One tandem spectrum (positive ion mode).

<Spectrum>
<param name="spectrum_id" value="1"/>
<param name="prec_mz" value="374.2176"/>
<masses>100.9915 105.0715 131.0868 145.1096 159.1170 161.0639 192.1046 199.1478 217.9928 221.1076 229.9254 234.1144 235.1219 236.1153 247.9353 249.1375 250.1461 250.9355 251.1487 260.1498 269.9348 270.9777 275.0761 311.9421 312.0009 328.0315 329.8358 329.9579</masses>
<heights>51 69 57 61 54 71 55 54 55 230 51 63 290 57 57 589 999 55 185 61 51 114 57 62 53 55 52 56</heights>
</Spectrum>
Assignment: Small ions: 159.1170 C12H15+, 131.0868 C10H11+. It comes off at 3.9 min.

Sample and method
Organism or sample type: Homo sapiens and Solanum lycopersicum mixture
Instrument: maXis
Preparation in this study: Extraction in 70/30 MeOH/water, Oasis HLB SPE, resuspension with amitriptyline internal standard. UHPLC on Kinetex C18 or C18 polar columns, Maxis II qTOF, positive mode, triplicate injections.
Study design: Benchmark dataset of defined mixtures of four extracts (NIST human serum, two human fecal samples, tomato seedling) at different ratios, run in triplicate. Three chromatographic conditions were run on a qTOF to test ordination methods.
Extract: 70/30 methanol/water, SPE Oasis HLB
Serum percent: 25
Material: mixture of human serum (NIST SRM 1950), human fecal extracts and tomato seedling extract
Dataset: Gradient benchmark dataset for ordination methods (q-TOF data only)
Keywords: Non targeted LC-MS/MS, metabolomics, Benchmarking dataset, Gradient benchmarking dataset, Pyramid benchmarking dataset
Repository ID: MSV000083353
